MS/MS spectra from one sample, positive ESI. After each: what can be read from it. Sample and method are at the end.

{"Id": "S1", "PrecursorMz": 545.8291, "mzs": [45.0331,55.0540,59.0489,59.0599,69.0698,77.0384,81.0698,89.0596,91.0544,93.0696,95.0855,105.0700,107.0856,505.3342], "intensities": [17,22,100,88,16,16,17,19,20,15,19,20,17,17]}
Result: Low-mass fragments fit 107.0856 C8H11+, 105.0700 C8H9+, 95.0855 C7H11+, 93.0696 C7H9+, 91.0544 C7H7+, 89.0596 C4H9O2+, 81.0698 C6H9+, 77.0384 C6H5+, 69.0698 C5H9+, 59.0489 C3H7O+, 55.0540 C4H7+, 45.0331 C2H5O+. Commonly read as 91.0544 (benzyl or tropylium), 89.0596 (polyethylene glycol unit), though other structures fit. It comes off at 12.4 min.

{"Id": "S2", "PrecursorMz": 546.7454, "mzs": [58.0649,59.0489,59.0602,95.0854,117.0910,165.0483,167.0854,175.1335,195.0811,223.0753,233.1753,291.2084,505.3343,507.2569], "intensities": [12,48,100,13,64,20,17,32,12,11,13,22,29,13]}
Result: Low-mass fragments fit 117.0910 C6H13O2+, 95.0854 C7H11+, 59.0602 C2H7N2+, 59.0489 C3H7O+, 58.0649 C3H8N+. It comes off at 12.4 min.

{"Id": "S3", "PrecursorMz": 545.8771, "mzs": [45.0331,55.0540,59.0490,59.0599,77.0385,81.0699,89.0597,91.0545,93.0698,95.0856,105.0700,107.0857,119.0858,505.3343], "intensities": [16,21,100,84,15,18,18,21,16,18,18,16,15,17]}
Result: Low-mass fragments fit 119.0858 C9H11+, 107.0857 C8H11+, 105.0700 C8H9+, 95.0856 C7H11+, 93.0698 C7H9+, 91.0545 C7H7+, 89.0597 C4H9O2+, 81.0699 C6H9+, 77.0385 C6H5+, 59.0599 C2H7N2+, 59.0490 C3H7O+, 55.0540 C4H7+, 45.0331 C2H5O+. Commonly read as 91.0545 (benzyl or tropylium), 89.0597 (polyethylene glycol unit), though other structures fit. It comes off at 12.4 min.

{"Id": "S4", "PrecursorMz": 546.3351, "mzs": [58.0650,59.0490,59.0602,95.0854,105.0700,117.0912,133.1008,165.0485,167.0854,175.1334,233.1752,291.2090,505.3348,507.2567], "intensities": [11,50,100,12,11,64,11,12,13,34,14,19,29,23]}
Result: Candidate ion formulas, none certain: C30H48N3O4S+ (86% of fragment height). Low-mass fragments fit 117.0912 C6H13O2+, 105.0700 C8H9+, 95.0854 C7H11+, 59.0602 C2H7N2+, 59.0490 C3H7O+, 58.0650 C3H8N+. It comes off at 12.5 min.

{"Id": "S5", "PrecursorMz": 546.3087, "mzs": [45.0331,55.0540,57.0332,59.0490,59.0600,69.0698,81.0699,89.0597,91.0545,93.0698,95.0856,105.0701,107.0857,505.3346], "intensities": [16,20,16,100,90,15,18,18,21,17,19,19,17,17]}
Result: Low-mass fragments fit 107.0857 C8H11+, 105.0701 C8H9+, 95.0856 C7H11+, 93.0698 C7H9+, 91.0545 C7H7+, 89.0597 C4H9O2+, 81.0699 C6H9+, 69.0698 C5H9+, 59.0600 C2H7N2+, 59.0490 C3H7O+, 57.0332 C3H5O+, 55.0540 C4H7+, 45.0331 C2H5O+. Commonly read as 91.0545 (benzyl or tropylium), 89.0597 (polyethylene glycol unit), though other structures fit. It comes off at 12.5 min.

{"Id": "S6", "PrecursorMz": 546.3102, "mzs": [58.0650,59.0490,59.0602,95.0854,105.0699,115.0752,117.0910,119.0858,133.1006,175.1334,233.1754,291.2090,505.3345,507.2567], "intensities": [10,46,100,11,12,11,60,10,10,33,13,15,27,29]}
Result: Low-mass fragments fit 119.0858 C9H11+, 117.0910 C6H13O2+, 115.0752 C6H11O2+, 105.0699 C8H9+, 95.0854 C7H11+, 59.0602 C2H7N2+, 59.0490 C3H7O+, 58.0650 C3H8N+. It comes off at 12.5 min.

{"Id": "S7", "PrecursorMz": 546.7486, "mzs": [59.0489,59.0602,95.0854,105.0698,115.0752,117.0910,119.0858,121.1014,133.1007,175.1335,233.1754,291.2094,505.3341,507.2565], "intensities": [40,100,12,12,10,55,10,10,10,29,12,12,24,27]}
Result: Low-mass fragments fit 121.1014 C9H13+, 119.0858 C9H11+, 117.0910 C6H13O2+, 115.0752 C6H11O2+, 105.0698 C8H9+, 95.0854 C7H11+, 59.0602 C2H7N2+, 59.0489 C3H7O+. It comes off at 12.5 min.

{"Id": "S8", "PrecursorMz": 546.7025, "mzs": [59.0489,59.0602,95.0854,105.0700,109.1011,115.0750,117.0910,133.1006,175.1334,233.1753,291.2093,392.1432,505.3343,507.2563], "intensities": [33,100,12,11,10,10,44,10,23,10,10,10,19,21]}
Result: Low-mass fragments fit 117.0910 C6H13O2+, 115.0750 C6H11O2+, 109.1011 C8H13+, 105.0700 C8H9+, 95.0854 C7H11+, 59.0602 C2H7N2+, 59.0489 C3H7O+. It comes off at 12.5 min.

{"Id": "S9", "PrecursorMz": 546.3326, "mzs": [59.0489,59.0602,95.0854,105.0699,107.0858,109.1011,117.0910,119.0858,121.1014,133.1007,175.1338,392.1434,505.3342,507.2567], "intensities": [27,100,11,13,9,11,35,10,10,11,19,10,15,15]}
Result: Candidate ion formulas, none certain: C33H44N3O4+ (72% of fragment height). Low-mass fragments fit 121.1014 C9H13+, 119.0858 C9H11+, 117.0910 C6H13O2+, 109.1011 C8H13+, 107.0858 C8H11+, 105.0699 C8H9+, 95.0854 C7H11+, 59.0602 C2H7N2+, 59.0489 C3H7O+. It comes off at 12.5 min.

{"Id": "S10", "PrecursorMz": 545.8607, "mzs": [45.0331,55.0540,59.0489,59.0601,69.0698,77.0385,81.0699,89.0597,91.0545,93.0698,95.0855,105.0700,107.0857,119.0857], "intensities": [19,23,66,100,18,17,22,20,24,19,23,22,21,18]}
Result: Low-mass fragments fit 119.0857 C9H11+, 107.0857 C8H11+, 105.0700 C8H9+, 95.0855 C7H11+, 93.0698 C7H9+, 91.0545 C7H7+, 89.0597 C4H9O2+, 81.0699 C6H9+, 77.0385 C6H5+, 69.0698 C5H9+, 59.0601 C2H7N2+, 59.0489 C3H7O+, 55.0540 C4H7+, 45.0331 C2H5O+. Commonly read as 91.0545 (benzyl or tropylium), 89.0597 (polyethylene glycol unit), though other structures fit. It comes off at 12.5 min.

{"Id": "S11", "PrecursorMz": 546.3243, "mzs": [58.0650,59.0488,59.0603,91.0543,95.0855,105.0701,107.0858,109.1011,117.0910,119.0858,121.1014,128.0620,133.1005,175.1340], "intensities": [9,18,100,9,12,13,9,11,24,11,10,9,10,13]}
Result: Low-mass fragments fit 121.1014 C9H13+, 119.0858 C9H11+, 117.0910 C6H13O2+, 109.1011 C8H13+, 107.0858 C8H11+, 105.0701 C8H9+, 95.0855 C7H11+, 91.0543 C7H7+, 59.0603 C2H7N2+, 59.0488 C3H7O+, 58.0650 C3H8N+. It comes off at 12.5 min.

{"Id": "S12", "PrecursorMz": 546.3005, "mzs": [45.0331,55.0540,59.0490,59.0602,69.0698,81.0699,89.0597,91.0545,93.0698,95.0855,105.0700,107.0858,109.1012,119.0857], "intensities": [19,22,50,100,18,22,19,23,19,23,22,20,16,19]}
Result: Low-mass fragments fit 119.0857 C9H11+, 109.1012 C8H13+, 107.0858 C8H11+, 105.0700 C8H9+, 95.0855 C7H11+, 93.0698 C7H9+, 91.0545 C7H7+, 89.0597 C4H9O2+, 81.0699 C6H9+, 69.0698 C5H9+, 59.0602 C2H7N2+, 59.0490 C3H7O+, 55.0540 C4H7+, 45.0331 C2H5O+. Commonly read as 91.0545 (benzyl or tropylium), 89.0597 (polyethylene glycol unit), though other structures fit. It comes off at 12.5 min.

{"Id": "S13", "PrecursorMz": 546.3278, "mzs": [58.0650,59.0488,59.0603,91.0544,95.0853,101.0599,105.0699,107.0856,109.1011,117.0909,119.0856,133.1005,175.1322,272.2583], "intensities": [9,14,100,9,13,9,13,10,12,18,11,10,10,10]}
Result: Candidate ion formulas, none certain: C28H44N5O6+ (95% of fragment height). Low-mass fragments fit 119.0856 C9H11+, 117.0909 C6H13O2+, 109.1011 C8H13+, 107.0856 C8H11+, 105.0699 C8H9+, 101.0599 C5H9O2+, 95.0853 C7H11+, 91.0544 C7H7+, 59.0603 C2H7N2+, 59.0488 C3H7O+, 58.0650 C3H8N+. It comes off at 12.5 min.

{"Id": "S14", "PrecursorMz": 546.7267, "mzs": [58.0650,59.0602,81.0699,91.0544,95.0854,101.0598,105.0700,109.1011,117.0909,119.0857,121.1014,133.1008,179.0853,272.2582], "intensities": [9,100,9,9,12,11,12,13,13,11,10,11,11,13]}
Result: Low-mass fragments fit 121.1014 C9H13+, 119.0857 C9H11+, 117.0909 C6H13O2+, 109.1011 C8H13+, 105.0700 C8H9+, 101.0598 C5H9O2+, 95.0854 C7H11+, 91.0544 C7H7+, 81.0699 C6H9+, 59.0602 C2H7N2+, 58.0650 C3H8N+. It comes off at 12.5 min.

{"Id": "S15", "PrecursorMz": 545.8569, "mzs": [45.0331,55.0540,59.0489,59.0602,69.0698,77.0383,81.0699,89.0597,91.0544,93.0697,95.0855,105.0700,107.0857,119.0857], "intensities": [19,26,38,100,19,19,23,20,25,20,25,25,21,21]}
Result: Low-mass fragments fit 119.0857 C9H11+, 107.0857 C8H11+, 105.0700 C8H9+, 95.0855 C7H11+, 93.0697 C7H9+, 91.0544 C7H7+, 89.0597 C4H9O2+, 81.0699 C6H9+, 77.0383 C6H5+, 69.0698 C5H9+, 59.0602 C2H7N2+, 59.0489 C3H7O+, 55.0540 C4H7+, 45.0331 C2H5O+. Commonly read as 91.0544 (benzyl or tropylium), 89.0597 (polyethylene glycol unit), though other structures fit. It comes off at 12.5 min.

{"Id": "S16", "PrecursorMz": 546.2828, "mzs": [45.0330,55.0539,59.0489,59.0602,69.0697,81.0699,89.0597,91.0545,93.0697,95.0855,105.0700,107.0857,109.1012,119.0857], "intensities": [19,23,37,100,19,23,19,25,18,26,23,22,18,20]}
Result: Low-mass fragments fit 119.0857 C9H11+, 109.1012 C8H13+, 107.0857 C8H11+, 105.0700 C8H9+, 95.0855 C7H11+, 93.0697 C7H9+, 91.0545 C7H7+, 89.0597 C4H9O2+, 81.0699 C6H9+, 69.0697 C5H9+, 59.0602 C2H7N2+, 59.0489 C3H7O+, 55.0539 C4H7+. Commonly read as 91.0545 (benzyl or tropylium), 89.0597 (polyethylene glycol unit), though other structures fit. It comes off at 12.6 min.

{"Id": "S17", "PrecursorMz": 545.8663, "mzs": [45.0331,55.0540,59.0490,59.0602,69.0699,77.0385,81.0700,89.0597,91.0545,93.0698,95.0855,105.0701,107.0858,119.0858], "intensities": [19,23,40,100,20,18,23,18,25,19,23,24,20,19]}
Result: Low-mass fragments fit 119.0858 C9H11+, 107.0858 C8H11+, 105.0701 C8H9+, 95.0855 C7H11+, 93.0698 C7H9+, 91.0545 C7H7+, 89.0597 C4H9O2+, 81.0700 C6H9+, 77.0385 C6H5+, 69.0699 C5H9+, 59.0602 C2H7N2+, 59.0490 C3H7O+, 55.0540 C4H7+, 45.0331 C2H5O+. Commonly read as 91.0545 (benzyl or tropylium), 89.0597 (polyethylene glycol unit), though other structures fit. It comes off at 12.6 min.

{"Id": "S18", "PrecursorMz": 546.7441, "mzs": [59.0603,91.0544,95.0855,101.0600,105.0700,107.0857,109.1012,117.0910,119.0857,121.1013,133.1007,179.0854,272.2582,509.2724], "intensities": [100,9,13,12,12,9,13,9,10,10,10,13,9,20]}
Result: Low-mass fragments fit 121.1013 C9H13+, 119.0857 C9H11+, 117.0910 C6H13O2+, 109.1012 C8H13+, 107.0857 C8H11+, 105.0700 C8H9+, 101.0600 C5H9O2+, 95.0855 C7H11+, 91.0544 C7H7+, 59.0603 C2H7N2+. It comes off at 12.6 min.

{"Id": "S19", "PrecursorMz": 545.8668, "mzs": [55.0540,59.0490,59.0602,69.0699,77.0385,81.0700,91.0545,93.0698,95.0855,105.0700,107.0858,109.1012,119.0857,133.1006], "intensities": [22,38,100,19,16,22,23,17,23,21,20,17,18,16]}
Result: Low-mass fragments fit 119.0857 C9H11+, 109.1012 C8H13+, 107.0858 C8H11+, 105.0700 C8H9+, 95.0855 C7H11+, 93.0698 C7H9+, 91.0545 C7H7+, 81.0700 C6H9+, 77.0385 C6H5+, 69.0699 C5H9+, 59.0602 C2H7N2+, 59.0490 C3H7O+, 55.0540 C4H7+. Commonly read as 91.0545 (benzyl or tropylium), though other structures fit. It comes off at 12.6 min.

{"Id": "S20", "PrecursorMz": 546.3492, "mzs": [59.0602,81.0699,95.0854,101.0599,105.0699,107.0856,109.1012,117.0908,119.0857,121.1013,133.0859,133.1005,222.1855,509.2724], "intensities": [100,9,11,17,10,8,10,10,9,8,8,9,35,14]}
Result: Low-mass fragments fit 121.1013 C9H13+, 119.0857 C9H11+, 117.0908 C6H13O2+, 109.1012 C8H13+, 107.0856 C8H11+, 105.0699 C8H9+, 101.0599 C5H9O2+, 95.0854 C7H11+, 81.0699 C6H9+, 59.0602 C2H7N2+. It comes off at 12.6 min.

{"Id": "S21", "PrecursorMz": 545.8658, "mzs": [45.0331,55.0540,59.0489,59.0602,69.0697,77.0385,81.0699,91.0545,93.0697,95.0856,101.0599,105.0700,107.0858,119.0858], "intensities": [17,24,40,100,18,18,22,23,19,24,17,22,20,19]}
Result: Low-mass fragments fit 119.0858 C9H11+, 107.0858 C8H11+, 105.0700 C8H9+, 101.0599 C5H9O2+, 95.0856 C7H11+, 93.0697 C7H9+, 91.0545 C7H7+, 81.0699 C6H9+, 77.0385 C6H5+, 69.0697 C5H9+, 59.0602 C2H7N2+, 59.0489 C3H7O+, 55.0540 C4H7+, 45.0331 C2H5O+. Commonly read as 91.0545 (benzyl or tropylium), though other structures fit. It comes off at 12.6 min.

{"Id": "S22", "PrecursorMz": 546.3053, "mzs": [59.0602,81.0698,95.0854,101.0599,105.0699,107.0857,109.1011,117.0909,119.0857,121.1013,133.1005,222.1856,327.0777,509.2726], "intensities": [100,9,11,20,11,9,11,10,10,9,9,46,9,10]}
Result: Low-mass fragments fit 121.1013 C9H13+, 119.0857 C9H11+, 117.0909 C6H13O2+, 109.1011 C8H13+, 107.0857 C8H11+, 105.0699 C8H9+, 101.0599 C5H9O2+, 95.0854 C7H11+, 81.0698 C6H9+, 59.0602 C2H7N2+. It comes off at 12.6 min.

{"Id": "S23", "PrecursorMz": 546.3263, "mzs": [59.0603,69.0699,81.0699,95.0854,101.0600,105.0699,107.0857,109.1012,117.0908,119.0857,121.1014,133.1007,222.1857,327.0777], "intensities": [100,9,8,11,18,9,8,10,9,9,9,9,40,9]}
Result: Low-mass fragments fit 121.1014 C9H13+, 119.0857 C9H11+, 117.0908 C6H13O2+, 109.1012 C8H13+, 107.0857 C8H11+, 105.0699 C8H9+, 101.0600 C5H9O2+, 95.0854 C7H11+, 81.0699 C6H9+, 69.0699 C5H9+, 59.0603 C2H7N2+. It comes off at 12.6 min.

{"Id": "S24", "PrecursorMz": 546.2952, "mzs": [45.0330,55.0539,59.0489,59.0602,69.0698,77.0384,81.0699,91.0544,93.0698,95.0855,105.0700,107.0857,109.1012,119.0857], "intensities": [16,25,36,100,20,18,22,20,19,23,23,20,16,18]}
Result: Candidate ion formulas, none certain: C32H40N3O5+ (91% of fragment height). Low-mass fragments fit 119.0857 C9H11+, 109.1012 C8H13+, 107.0857 C8H11+, 105.0700 C8H9+, 95.0855 C7H11+, 93.0698 C7H9+, 91.0544 C7H7+, 81.0699 C6H9+, 77.0384 C6H5+, 69.0698 C5H9+, 59.0602 C2H7N2+, 59.0489 C3H7O+, 55.0539 C4H7+. Commonly read as 91.0544 (benzyl or tropylium), though other structures fit. It comes off at 12.7 min.

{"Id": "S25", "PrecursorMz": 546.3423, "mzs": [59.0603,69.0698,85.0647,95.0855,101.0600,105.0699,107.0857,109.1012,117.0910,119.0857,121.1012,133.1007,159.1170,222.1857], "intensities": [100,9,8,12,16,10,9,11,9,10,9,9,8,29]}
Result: Best ion formula, uncertain: C31H48NO7+. The call may need more than this one scan. Much of the strong signal is not assigned to this ion. It comes off at 12.7 min.

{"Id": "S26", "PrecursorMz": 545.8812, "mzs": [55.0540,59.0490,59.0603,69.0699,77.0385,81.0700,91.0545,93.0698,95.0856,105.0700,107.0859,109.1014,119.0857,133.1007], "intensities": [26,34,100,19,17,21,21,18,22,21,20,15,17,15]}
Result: Low-mass fragments fit 119.0857 C9H11+, 109.1014 C8H13+, 107.0859 C8H11+, 105.0700 C8H9+, 95.0856 C7H11+, 93.0698 C7H9+, 91.0545 C7H7+, 81.0700 C6H9+, 77.0385 C6H5+, 69.0699 C5H9+, 59.0603 C2H7N2+, 59.0490 C3H7O+, 55.0540 C4H7+. Commonly read as 91.0545 (benzyl or tropylium), though other structures fit. It comes off at 12.7 min.

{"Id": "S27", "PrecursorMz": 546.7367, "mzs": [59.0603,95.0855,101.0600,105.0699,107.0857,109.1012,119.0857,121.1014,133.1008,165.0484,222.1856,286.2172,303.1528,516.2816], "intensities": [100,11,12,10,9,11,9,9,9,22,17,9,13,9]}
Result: Low-mass fragments fit 121.1014 C9H13+, 119.0857 C9H11+, 109.1012 C8H13+, 107.0857 C8H11+, 105.0699 C8H9+, 101.0600 C5H9O2+, 95.0855 C7H11+, 59.0603 C2H7N2+. It comes off at 12.7 min.

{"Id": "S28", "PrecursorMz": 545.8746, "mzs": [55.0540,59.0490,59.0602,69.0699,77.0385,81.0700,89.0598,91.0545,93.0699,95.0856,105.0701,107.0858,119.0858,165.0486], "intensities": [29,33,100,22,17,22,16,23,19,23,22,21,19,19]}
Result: Low-mass fragments fit 119.0858 C9H11+, 107.0858 C8H11+, 105.0701 C8H9+, 95.0856 C7H11+, 93.0699 C7H9+, 91.0545 C7H7+, 89.0598 C4H9O2+, 81.0700 C6H9+, 77.0385 C6H5+, 69.0699 C5H9+, 59.0602 C2H7N2+, 59.0490 C3H7O+, 55.0540 C4H7+. Commonly read as 91.0545 (benzyl or tropylium), 89.0598 (polyethylene glycol unit), though other structures fit. It comes off at 12.7 min.

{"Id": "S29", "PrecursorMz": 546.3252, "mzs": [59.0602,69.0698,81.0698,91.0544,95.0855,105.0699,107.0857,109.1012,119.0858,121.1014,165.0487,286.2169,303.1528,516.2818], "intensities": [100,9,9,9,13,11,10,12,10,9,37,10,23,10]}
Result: Low-mass fragments fit 121.1014 C9H13+, 119.0858 C9H11+, 109.1012 C8H13+, 107.0857 C8H11+, 105.0699 C8H9+, 95.0855 C7H11+, 91.0544 C7H7+, 81.0698 C6H9+, 69.0698 C5H9+, 59.0602 C2H7N2+. It comes off at 12.7 min.

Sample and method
Species named by the depositors: Water
Study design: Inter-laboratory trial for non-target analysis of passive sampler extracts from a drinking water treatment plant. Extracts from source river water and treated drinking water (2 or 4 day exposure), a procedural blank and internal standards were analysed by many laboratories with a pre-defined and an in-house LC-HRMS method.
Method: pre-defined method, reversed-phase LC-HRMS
Material: river water passive sampler extract
Keywords: Network
Repository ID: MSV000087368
